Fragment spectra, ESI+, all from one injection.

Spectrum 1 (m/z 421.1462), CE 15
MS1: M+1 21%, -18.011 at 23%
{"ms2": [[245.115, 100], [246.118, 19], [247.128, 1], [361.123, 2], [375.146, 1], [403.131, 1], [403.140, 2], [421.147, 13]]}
C19H26NaO9+; most likely C19H26O9 as [M+Na]+. No structure assigned. Estimated probability 0.80. Eluted at 3.3 min.
Fragment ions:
  245.115 C13H18NaO3+
  421.147 C19H26NaO9+ (precursor)

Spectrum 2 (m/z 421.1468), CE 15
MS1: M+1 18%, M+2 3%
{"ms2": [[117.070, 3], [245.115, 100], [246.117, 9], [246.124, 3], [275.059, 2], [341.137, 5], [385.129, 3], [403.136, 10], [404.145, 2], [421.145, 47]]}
C19H26NaO9+; most likely C19H26O9 as [M+Na]+. No structure assigned. Estimated probability 0.72. Eluted at 3.9 min.
Fragment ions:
  245.115 C13H18NaO3+
  341.137 C18H22NaO5+
  403.136 C19H24NaO8+
  421.145 C19H26NaO9+ (precursor)

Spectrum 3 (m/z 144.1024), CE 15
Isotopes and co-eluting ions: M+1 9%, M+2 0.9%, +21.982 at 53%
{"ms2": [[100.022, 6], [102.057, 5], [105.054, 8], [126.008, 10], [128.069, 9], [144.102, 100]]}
Tentative composition C7H14NO2+. Eluted at 1.5 min.

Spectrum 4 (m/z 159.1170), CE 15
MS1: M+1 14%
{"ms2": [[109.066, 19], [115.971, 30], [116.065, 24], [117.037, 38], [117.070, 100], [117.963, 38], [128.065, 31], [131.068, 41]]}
The ion is C12H15+. This scan alone may not settle the call. Some main peaks are unassigned, so the spectrum may be mixed. Eluted at 5.5 min.

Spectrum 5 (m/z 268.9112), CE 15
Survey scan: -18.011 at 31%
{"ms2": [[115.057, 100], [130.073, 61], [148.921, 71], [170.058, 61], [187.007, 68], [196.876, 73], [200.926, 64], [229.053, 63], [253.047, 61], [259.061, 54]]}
Formula: undetermined. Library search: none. Eluted at 4.7 min.

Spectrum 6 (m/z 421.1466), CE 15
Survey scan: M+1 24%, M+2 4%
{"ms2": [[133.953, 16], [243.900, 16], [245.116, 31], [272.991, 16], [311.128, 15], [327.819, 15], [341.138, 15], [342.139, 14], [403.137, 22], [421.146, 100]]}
The ion is C19H26NaO9+. This scan alone may not settle the call. Eluted at 5.6 min.

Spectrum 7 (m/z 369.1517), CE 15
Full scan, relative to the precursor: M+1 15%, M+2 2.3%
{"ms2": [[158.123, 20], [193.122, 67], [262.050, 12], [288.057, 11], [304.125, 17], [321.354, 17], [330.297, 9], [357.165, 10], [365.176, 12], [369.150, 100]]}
Tentative composition C16H26NaO8+. This scan alone may not settle the call. Eluted at 4.5 min.

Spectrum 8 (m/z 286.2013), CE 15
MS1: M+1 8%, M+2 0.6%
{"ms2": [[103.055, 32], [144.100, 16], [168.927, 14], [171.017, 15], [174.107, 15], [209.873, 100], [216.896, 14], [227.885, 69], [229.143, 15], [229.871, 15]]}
The ion is C15H28NO4+. This scan alone may not settle the call. Some main peaks are unassigned, so the spectrum may be mixed. Eluted at 5.1 min.

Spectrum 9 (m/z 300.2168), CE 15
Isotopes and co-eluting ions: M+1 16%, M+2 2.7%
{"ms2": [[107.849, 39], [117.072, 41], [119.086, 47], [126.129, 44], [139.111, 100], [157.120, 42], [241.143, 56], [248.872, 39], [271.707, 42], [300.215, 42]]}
Tentative composition C16H30NO4+. Some main peaks are unassigned, so the spectrum may be mixed. Eluted at 6.4 min.

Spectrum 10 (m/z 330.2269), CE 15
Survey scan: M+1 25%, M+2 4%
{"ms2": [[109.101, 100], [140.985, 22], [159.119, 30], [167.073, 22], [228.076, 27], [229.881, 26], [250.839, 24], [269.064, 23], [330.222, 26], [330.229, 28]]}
Tentative composition C17H32NO5+. This scan alone may not settle the call. Some main peaks are unassigned, so the spectrum may be mixed. Eluted at 5.6 min.

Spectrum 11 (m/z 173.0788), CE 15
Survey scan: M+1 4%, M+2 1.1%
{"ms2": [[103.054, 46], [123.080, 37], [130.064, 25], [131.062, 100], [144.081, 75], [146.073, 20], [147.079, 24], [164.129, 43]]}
Formula: undetermined. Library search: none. Eluted at 10.7 min.

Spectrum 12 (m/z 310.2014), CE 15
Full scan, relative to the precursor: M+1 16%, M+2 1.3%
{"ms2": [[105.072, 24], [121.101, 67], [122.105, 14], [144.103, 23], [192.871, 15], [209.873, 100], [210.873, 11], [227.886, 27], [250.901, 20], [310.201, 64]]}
Tentative composition C17H28NO4+. Some main peaks are unassigned, so the spectrum may be mixed. Eluted at 5.6 min.

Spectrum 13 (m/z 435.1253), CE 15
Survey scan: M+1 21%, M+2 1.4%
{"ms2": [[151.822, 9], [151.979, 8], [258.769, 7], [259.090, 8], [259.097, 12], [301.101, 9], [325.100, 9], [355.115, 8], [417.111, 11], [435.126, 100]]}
Tentative composition C19H24NaO10+. This scan alone may not settle the call. Eluted at 4.5 min.

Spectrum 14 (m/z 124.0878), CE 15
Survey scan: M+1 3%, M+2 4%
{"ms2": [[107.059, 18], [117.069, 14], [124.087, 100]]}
C6H10N3+; most likely C6H9N3 as [M+H]+. No structure assigned. This scan alone may not settle the call. Estimated probability 0.89. Eluted at 11.7 min.
Possible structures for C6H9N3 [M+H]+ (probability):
  benzene-1,3,5-triamine, Nc1cc(N)cc(N)c1 (25%)
  benzene-1,2,4-triamine, Nc1ccc(N)c(N)c1 (6%)
  2-amino-4,6-dimethylpyrimidine, Cc1cc(C)nc(N)n1 (4%)
  not listed (65%)
Fragment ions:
  107.059 C6H7N2+
  124.087 C6H10N3+ (precursor)

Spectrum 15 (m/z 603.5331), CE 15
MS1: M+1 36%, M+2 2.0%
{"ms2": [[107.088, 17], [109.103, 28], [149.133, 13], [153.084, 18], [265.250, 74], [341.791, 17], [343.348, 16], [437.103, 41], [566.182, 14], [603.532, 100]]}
The ion is C39H71O4+. Eluted at 12.0 min.

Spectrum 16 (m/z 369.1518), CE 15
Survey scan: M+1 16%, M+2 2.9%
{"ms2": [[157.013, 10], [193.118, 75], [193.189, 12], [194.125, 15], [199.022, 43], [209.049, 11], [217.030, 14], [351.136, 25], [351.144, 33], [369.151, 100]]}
Tentative composition C16H26NaO8+. Estimated probability 0.76. Eluted at 3.9 min.
Fragment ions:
  157.013 C6H5O5+
  193.118 C10H18NaO2+
  199.022 C6H8NaO6+
  217.030 C6H10NaO7+
  351.144 C16H24NaO7+
  369.151 C16H26NaO8+ (precursor)

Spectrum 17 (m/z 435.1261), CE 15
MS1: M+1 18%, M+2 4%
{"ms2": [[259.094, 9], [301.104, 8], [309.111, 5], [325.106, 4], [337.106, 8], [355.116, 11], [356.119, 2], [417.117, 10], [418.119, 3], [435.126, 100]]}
C19H24NaO10+; most likely C19H24O10 as [M+Na]+. No structure assigned. This scan alone may not settle the call. Estimated probability 0.71. Eluted at 4.0 min.
Fragment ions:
  259.094 C13H16NaO4+
  301.104 C15H18NaO5+
  309.111 C17H18NaO4+
  325.106 C17H18NaO5+
  355.116 C18H20NaO6+
  417.117 C19H22NaO9+
  435.126 C19H24NaO10+ (precursor)

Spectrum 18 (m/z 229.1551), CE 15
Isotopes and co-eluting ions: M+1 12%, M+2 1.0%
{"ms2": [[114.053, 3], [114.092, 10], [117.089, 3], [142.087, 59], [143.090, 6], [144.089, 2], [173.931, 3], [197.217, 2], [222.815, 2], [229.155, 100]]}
Tentatively Tmap, CC(C(=O)N1CCCC1C(=O)[O-])[N+](C)(C)C (C11H21N2O3, [M]+). This scan alone may not settle the call. Estimated probability 0.63. Eluted at 1.3 min.
Possible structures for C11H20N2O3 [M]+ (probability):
  Tmap, CC(C(=O)N1CCCC1C(=O)[O-])[N+](C)(C)C (63%)
  not listed (37%)
Fragment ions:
  114.092 C6H12NO+
  142.087 C7H12NO2+
  229.155 C11H21N2O3+ (precursor)

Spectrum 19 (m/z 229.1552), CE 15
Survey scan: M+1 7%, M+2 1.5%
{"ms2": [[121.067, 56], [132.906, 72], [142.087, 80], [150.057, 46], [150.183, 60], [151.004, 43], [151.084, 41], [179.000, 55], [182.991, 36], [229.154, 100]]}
The ion is C11H21N2O3+. This scan alone may not settle the call. Some main peaks are unassigned, so the spectrum may be mixed. Eluted at 1.6 min.

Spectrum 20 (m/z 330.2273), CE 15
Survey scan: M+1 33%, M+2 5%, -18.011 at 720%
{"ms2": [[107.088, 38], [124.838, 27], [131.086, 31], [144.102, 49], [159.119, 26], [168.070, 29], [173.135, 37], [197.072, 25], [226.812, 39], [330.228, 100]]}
Tentative composition C17H32NO5+. This scan alone may not settle the call. Some main peaks are unassigned, so the spectrum may be mixed. Eluted at 6.1 min.

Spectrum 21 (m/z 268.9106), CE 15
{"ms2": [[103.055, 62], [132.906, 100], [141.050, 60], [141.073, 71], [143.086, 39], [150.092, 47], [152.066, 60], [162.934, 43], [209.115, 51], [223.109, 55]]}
Formula: undetermined. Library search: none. The spectrum may be mixed. Eluted at 4.5 min.

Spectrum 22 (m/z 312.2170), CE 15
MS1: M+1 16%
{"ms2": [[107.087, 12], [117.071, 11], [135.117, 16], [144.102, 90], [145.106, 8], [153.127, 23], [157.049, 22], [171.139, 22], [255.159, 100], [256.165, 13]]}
Tentative composition C17H30NO4+. Estimated probability 0.88. Eluted at 6.6 min.
Fragment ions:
  107.087 C8H11+
  117.071 C9H9+
  135.117 C10H15+
  144.102 C7H14NO2+
  153.127 C10H17O+
  157.049 C7H9O4+
  171.139 C10H19O2+
  255.159 C14H23O4+

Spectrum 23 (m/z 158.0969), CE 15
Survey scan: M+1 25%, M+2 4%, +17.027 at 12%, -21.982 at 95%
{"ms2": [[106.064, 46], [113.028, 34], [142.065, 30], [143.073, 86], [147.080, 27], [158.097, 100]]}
C11H12N+; most likely C11H11N as [M+H]+. No structure assigned. Estimated probability 0.73. Eluted at 11.5 min.
Possible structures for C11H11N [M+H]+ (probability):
  2,6-Dimethylquinoline, Cc1ccc2nc(C)ccc2c1 (26%)
  4,8-Dimethylquinoline, Cc1ccnc2c(C)cccc12 (5%)
  2-methylnaphthalen-1-amine, Cc1ccc2ccccc2c1N (5%)
  2,7-dimethylquinoline, Cc1ccc2ccc(C)nc2c1 (5%)
  not listed (59%)
Fragment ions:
  106.064 C7H8N+
  142.065 C10H8N+
  158.097 C11H12N+ (precursor)

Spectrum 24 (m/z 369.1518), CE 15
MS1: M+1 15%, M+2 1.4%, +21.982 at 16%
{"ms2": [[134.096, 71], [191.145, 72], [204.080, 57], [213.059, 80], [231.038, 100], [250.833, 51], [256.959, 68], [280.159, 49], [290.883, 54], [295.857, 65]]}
The ion is C16H26NaO8+. This scan alone may not settle the call. Some main peaks are unassigned, so the spectrum may be mixed. Eluted at 4.8 min.

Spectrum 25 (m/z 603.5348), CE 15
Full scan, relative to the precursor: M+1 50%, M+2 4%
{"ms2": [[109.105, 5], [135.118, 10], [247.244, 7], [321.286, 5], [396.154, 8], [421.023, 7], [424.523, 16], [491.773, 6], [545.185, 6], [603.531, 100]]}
Tentative composition C39H71O4+. Eluted at 11.4 min.

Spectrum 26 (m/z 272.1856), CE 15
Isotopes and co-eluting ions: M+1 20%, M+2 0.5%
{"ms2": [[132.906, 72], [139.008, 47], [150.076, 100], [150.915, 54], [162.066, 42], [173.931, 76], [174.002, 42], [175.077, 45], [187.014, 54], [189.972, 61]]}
Formula: undetermined. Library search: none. Eluted at 3.5 min.

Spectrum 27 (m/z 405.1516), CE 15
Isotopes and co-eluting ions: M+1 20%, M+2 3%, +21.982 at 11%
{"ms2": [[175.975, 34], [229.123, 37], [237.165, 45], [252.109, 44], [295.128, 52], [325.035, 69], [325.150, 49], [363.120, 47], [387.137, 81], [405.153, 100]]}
The ion is C19H26NaO8+. This scan alone may not settle the call. Eluted at 7.3 min.

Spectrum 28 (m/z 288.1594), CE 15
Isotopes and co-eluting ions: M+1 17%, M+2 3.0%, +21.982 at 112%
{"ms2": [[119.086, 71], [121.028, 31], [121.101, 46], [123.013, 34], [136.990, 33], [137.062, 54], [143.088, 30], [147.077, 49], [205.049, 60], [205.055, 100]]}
Tentative composition C17H22NO3+. Some main peaks are unassigned, so the spectrum may be mixed. Eluted at 7.3 min.

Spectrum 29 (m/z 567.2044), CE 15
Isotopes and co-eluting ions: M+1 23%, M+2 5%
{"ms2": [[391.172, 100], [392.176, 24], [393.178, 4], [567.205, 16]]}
C25H36NaO13+; most likely C25H36O13 as [M+Na]+. No structure assigned. This scan alone may not settle the call. Estimated probability 0.92. Eluted at 6.8 min.
Fragment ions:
  391.172 C19H28NaO7+
  567.205 C25H36NaO13+ (precursor)

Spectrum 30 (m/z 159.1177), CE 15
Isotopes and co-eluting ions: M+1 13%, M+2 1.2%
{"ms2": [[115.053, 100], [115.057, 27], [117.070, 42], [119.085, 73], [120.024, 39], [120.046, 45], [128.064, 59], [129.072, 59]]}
Tentative composition C12H15+. Some main peaks are unassigned, so the spectrum may be mixed. Eluted at 3.4 min.

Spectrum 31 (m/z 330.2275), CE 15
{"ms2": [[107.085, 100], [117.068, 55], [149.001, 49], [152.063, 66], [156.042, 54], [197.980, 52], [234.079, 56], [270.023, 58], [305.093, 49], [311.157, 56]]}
Tentative composition C17H32NO5+. This scan alone may not settle the call. Some main peaks are unassigned, so the spectrum may be mixed. Eluted at 4.4 min.

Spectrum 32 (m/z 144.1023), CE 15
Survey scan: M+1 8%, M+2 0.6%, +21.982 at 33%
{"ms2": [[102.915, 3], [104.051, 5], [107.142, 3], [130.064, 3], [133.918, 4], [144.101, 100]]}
Tentative composition C7H14NO2+. This scan alone may not settle the call. Eluted at 1.2 min.

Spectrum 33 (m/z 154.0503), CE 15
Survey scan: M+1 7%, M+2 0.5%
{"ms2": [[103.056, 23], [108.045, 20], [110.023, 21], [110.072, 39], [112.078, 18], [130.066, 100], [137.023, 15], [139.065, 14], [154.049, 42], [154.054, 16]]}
Tentative composition C7H8NO3+. Some main peaks are unassigned, so the spectrum may be mixed. Eluted at 1.8 min.

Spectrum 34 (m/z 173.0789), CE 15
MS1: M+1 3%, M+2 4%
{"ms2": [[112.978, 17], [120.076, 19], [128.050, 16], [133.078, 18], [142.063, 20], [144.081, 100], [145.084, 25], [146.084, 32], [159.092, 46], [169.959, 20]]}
Formula: undetermined. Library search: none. Eluted at 9.7 min.

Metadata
Acquired on: Waters SYNAPT G2-S
